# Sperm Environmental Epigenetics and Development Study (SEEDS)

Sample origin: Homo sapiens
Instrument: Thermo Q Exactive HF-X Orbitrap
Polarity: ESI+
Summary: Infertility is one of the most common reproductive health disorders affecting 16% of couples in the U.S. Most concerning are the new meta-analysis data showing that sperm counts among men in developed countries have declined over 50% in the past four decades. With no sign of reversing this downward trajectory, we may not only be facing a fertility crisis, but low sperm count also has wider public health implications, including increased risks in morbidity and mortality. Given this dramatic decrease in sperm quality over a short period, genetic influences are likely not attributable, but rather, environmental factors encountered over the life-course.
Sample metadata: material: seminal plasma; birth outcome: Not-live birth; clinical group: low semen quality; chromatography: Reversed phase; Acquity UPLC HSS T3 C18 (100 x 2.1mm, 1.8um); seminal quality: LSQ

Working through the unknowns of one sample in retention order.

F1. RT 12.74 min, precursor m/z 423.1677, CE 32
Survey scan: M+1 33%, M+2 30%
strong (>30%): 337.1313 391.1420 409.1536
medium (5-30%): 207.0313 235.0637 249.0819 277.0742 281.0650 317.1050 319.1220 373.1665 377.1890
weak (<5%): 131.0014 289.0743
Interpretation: Precursor loses CH4O to 391.1420. Ranked ion formulas (unconfirmed): C21H28ClN2O5+ (84% of fragment height). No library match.

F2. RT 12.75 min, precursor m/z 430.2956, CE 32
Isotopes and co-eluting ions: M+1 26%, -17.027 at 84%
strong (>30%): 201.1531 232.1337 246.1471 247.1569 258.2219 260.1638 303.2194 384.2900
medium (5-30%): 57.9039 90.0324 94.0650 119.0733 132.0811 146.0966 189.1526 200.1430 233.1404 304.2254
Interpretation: Precursor loses CH2O2 to 384.2900. By mass alone: 146.0966 C10H12N+, 132.0811 C9H10N+, 94.0650 C6H8N+. No formula scored well. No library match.

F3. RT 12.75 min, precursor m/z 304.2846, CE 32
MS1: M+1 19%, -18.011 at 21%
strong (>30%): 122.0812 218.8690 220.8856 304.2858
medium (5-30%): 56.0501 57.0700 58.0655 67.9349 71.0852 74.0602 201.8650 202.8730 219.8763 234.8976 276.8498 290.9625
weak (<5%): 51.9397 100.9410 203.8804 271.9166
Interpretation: Composition C17H38NO3+; not identified further. A better scan would help confirm this.

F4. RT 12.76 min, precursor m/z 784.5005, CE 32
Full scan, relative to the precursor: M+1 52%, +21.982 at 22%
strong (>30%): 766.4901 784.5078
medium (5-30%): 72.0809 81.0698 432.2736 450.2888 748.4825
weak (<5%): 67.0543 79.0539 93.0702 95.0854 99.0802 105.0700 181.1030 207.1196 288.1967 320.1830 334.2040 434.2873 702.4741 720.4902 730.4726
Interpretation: Precursor loses H2O to 766.4901. By mass alone: 105.0700 C8H9+, 95.0854 C7H11+, 93.0702 C7H9+, 81.0698 C6H9+, 72.0809 C4H10N+. No formula scored well. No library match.

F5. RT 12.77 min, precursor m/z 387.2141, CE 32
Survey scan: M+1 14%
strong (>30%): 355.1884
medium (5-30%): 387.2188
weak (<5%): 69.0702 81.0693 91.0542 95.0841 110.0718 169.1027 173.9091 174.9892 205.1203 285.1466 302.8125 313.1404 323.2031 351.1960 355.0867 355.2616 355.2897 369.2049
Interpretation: Precursor loses CH4O to 355.1884. Composition C21H32NaO5+; not identified further. A better scan would help confirm this.

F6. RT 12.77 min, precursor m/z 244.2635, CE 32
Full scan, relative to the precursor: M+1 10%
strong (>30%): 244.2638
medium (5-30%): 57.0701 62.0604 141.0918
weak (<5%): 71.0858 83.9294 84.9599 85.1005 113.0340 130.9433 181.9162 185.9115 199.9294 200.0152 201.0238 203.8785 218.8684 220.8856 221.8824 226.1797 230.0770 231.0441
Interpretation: Fragments: 85.1005 C6H13+, 71.0858 C5H11+, 62.0604 C2H8NO+, 57.0701 C4H9+. Likely formula C15H33NO ([M+H]+, ion C15H34NO+).

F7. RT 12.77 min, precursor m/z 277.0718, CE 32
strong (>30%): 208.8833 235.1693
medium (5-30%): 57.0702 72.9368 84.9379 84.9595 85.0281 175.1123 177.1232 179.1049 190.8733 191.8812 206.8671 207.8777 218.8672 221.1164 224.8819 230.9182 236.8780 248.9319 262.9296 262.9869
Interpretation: Reads as inorganic or metal-containing ion. The spectrum may be mixed.

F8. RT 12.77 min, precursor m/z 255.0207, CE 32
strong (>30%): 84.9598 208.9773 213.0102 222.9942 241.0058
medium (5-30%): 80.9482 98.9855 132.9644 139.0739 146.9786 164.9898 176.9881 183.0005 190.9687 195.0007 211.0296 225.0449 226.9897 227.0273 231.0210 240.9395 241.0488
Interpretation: Likely calcium adduct ion: CaC6H15O6S+. The spectrum may be mixed.
